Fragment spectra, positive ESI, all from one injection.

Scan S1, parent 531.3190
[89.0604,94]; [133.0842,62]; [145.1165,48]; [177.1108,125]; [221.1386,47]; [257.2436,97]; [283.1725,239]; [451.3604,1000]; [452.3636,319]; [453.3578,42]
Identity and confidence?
Tentatively CCCCCCCCCCCCOCCOCCOCCOCCOCCOCCOS(=O)(=O)O or a related isomer (C24H50O10S, [M+H]+). Class: Organic sulfuric acids and derivatives. Elutes at 6.1 min.
Candidates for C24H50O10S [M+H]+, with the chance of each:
  CCCCCCCCCCCCOCCOCCOCCOCCOCCOCCOS(=O)(=O)O 0.64
  something else 0.36
Peak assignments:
  m/z 89.0604 C4H9O2+
  m/z 177.1108 C8H17O4+
  m/z 221.1386 C10H21O5+
  m/z 451.3604 C24H51O7+ loss of SO3

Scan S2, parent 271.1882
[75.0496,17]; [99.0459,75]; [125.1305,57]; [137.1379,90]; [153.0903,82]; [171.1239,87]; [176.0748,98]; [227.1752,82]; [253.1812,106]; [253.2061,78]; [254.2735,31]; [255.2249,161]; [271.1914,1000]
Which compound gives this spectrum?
Ion formula probably C15H27O4+. A better scan would help confirm this. Elutes at 6.1 min.

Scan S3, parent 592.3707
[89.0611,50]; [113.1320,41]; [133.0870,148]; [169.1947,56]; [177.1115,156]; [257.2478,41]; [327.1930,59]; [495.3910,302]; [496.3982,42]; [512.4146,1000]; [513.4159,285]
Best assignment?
Ion formula probably C26H58NO11S+. Elutes at 6.2 min.

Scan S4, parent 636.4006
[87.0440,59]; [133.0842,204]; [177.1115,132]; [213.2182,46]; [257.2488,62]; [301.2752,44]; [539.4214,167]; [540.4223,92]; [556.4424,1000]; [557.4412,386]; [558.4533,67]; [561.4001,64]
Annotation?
Ion formula probably C28H62NO12S+. Elutes at 6.2 min.

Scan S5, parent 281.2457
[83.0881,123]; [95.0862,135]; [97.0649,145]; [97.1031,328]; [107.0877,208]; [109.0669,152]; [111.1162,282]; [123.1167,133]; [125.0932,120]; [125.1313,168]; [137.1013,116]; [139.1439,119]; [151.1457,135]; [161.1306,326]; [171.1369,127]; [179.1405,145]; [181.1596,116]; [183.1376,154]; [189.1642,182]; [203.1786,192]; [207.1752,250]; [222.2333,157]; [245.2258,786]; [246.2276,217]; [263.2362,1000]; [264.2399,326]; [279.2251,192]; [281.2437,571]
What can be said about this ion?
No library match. Formula: undetermined. By mass alone: 125.1313 C9H17+, 123.1167 C9H15+, 111.1162 C8H15+. Elutes at 6.2 min.

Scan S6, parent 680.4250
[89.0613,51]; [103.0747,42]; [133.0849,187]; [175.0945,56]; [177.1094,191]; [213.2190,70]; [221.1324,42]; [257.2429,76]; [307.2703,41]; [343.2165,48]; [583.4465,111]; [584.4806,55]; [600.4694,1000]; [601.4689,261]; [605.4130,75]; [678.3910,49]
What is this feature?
Ion formula probably C30H66NO13S+. This ion alone may not settle the call. Elutes at 6.2 min.

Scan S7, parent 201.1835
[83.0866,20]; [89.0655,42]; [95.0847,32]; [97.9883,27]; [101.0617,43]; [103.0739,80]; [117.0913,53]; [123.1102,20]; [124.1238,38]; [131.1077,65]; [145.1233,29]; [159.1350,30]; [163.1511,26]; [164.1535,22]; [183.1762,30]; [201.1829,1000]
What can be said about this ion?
Ion formula probably C12H25O2+. Elutes at 6.3 min.

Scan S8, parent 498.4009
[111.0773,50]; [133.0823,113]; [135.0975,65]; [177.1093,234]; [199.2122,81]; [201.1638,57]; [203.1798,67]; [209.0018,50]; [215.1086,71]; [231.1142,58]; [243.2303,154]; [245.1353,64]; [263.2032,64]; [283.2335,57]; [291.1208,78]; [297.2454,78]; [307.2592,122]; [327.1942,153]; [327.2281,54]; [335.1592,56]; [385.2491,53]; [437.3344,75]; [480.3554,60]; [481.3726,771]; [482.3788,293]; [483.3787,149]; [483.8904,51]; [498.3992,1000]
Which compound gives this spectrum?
Composition C25H56NO8+; not identified further. A better scan would help confirm this. Elutes at 6.3 min.

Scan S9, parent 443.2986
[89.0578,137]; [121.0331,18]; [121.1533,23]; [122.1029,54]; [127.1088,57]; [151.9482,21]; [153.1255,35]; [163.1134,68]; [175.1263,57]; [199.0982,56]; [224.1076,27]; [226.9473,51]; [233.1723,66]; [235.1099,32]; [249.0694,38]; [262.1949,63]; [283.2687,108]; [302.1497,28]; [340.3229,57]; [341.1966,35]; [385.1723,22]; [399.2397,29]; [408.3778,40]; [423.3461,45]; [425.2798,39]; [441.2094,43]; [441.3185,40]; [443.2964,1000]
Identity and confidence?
Ion formula probably C22H44NaO7+. This ion alone may not settle the call. Elutes at 6.3 min.

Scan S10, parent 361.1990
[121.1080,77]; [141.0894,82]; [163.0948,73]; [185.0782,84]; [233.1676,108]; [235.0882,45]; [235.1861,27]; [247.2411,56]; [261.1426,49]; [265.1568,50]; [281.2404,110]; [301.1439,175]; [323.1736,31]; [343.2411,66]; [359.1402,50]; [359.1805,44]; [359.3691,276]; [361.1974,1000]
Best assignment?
Ion formula probably C19H30NaO5+. This ion alone may not settle the call. Elutes at 6.3 min.

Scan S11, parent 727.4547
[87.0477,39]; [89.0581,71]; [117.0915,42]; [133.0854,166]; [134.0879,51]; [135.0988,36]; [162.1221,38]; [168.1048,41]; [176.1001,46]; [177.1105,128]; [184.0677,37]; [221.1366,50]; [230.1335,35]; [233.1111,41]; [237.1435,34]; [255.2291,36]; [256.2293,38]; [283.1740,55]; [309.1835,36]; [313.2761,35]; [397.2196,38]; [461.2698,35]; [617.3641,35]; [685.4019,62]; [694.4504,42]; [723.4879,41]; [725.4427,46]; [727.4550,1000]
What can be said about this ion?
Ion formula probably C37H68NaO12+. This ion alone may not settle the call. Elutes at 6.3 min.

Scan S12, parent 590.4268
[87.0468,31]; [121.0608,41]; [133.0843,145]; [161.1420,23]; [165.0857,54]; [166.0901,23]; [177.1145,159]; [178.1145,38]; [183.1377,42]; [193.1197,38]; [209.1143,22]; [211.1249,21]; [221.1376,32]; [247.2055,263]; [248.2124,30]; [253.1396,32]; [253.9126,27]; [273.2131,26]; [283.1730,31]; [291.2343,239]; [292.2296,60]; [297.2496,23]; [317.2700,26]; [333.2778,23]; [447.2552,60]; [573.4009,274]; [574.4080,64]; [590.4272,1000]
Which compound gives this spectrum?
Ion formula probably C31H60NO9+. Elutes at 6.4 min.
Peak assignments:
  m/z 183.1377 C11H19O2+
  m/z 247.2055 C17H27O+
  m/z 248.2124 C17H28O+•
  m/z 283.1730 C12H27O7+
  m/z 447.2552 C22H39O9+ loss of C9H21N
  m/z 573.4009 C31H57O9+ loss of NH3
  m/z 590.4272 C31H60NO9+ precursor

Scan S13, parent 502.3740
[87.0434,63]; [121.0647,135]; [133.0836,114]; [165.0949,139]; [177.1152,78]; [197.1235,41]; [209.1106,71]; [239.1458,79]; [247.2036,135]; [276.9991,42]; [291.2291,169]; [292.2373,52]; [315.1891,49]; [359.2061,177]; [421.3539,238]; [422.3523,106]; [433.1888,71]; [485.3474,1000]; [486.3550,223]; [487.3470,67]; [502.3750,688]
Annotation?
Ion formula probably C27H52NO7+. A better scan would help confirm this. Elutes at 6.4 min.
Peak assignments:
  m/z 87.0434 C4H7O2+
  m/z 121.0647 C8H9O+
  m/z 247.2036 C17H27O+
  m/z 359.2061 C18H31O7+ loss of C9H21N
  m/z 485.3474 C27H49O7+ loss of NH3
  m/z 502.3750 C27H52NO7+ precursor

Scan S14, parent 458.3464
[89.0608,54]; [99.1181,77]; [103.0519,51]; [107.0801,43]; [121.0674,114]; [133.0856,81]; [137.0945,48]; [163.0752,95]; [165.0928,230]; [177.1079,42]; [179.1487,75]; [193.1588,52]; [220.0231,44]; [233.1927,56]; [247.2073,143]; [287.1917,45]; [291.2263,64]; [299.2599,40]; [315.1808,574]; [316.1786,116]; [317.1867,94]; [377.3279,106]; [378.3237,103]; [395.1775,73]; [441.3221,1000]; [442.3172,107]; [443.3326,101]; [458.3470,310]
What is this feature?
Likely formula C25H44O6 ([M+NH4]+, ion C25H48NO6+). A better scan would help confirm this. Elutes at 6.4 min.
Candidates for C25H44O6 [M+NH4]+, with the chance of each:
  CCCCCCC(C)(C)c1ccc(OCCOCCOCCOCCOCCO)cc1 0.45
  CCCCCCCCCc1ccc(OCCOCCOCCOCCOCCO)cc1 0.05
  CCC(C)CCC(CC)c1ccc(OCCOCCOCCOCCOCCO)cc1 0.03
  CCCCCC(C)(CC)c1ccc(OCCOCCOCCOCCOCCO)cc1 0.03
  something else 0.44
Peak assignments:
  m/z 137.0945 C9H13O+
  m/z 163.0752 C10H11O2+
  m/z 193.1588 C13H21O+
  m/z 315.1808 C16H27O6+ loss of C9H21N
  m/z 441.3221 C25H45O6+ loss of NH3
  m/z 442.3172 C24H44NO6+ loss of CH4
  m/z 458.3470 C25H48NO6+ precursor

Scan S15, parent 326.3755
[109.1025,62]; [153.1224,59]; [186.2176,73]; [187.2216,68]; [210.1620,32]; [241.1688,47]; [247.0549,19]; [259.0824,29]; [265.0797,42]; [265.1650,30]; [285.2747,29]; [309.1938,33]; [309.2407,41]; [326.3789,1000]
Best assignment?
Ion formula probably C22H48N+. A better scan would help confirm this. Elutes at 6.5 min.

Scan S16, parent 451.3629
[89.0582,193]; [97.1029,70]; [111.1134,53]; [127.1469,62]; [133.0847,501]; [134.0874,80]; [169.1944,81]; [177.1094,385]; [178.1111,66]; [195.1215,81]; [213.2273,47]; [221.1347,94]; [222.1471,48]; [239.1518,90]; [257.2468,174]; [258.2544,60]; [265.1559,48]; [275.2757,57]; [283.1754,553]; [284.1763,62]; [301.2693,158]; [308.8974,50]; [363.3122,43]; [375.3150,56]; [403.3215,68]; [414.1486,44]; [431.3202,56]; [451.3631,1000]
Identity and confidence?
Likely formula C24H50O7 ([M+H]+, ion C24H51O7+). A better scan would help confirm this. Elutes at 6.6 min.
Candidates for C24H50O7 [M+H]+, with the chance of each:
  Hexaethylene glycol monododecyl ether, CCCCCCCCCCCCOCCOCCOCCOCCOCCOCCO 0.31
  CCCCCCCC(CCCC)OCCOCCOCCOCCOCCOCCO 0.03
  CC(C)CC(C)CC(CC(C)C)OCCOCCOCCOCCOCCOCCO 0.03
  CCCCCCCCOCCOCCOCCOCCOCCOCCCCCCO 0.03
  CCCCCCCCCCCCC(O)COCCOCCOCCOCCOCCO 0.03
  something else 0.57
Peak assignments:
  m/z 127.1469 C9H19+
  m/z 169.1944 C12H25+
  m/z 195.1215 C8H19O5+
  m/z 257.2468 C16H33O2+ loss of C8H18O5
  m/z 283.1754 C12H27O7+ loss of C12H24
  m/z 363.3122 C20H43O5+ loss of C4H8O2
  m/z 451.3631 C24H51O7+ precursor

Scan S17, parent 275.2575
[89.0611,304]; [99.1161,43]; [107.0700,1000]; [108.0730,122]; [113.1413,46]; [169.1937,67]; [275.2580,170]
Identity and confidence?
Tentatively 2-(2-dodecoxyethoxy)ethanol, CCCCCCCCCCCCOCCOCCO or a related isomer (C16H34O3, [M+H]+). A better scan would help confirm this. Elutes at 6.7 min.
Candidates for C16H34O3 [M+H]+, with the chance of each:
  2-(2-dodecoxyethoxy)ethanol, CCCCCCCCCCCCOCCOCCO 0.64
  something else 0.36
Peak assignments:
  m/z 99.1161 C7H15+ loss of C9H20O3
  m/z 107.0700 C4H11O3+ loss of C12H24
  m/z 169.1937 C12H25+ loss of C4H10O3
  m/z 275.2580 C16H35O3+ precursor

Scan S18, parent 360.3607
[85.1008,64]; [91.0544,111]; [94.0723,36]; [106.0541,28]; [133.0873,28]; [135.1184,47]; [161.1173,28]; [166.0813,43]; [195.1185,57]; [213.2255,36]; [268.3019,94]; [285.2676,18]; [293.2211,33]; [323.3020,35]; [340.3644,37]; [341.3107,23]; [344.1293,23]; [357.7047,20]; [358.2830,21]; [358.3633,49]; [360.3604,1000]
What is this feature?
[M]+ of C25H46N; probably Cetalkonium, CCCCCCCCCCCCCCCC[N+](C)(C)Cc1ccccc1 or a near isomer. Elutes at 6.7 min.

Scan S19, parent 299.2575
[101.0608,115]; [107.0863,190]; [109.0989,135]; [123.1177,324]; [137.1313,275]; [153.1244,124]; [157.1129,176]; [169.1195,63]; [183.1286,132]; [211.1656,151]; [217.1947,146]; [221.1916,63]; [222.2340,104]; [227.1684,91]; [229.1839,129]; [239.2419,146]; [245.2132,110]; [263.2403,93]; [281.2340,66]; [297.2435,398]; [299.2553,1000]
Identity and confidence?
Likely formula C18H34O3 ([M+H]+, ion C18H35O3+). Elutes at 6.7 min.

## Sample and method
Sample origin: Homo sapiens
Instrument: maXis
Study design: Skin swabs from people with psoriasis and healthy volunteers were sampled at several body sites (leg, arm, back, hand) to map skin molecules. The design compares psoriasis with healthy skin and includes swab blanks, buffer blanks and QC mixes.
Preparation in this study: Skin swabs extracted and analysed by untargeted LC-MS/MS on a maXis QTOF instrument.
Sample: clinical group: healthy; material: skin swab
Data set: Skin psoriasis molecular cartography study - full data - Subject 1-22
Keywords: Skin, Psoriasis
Accession: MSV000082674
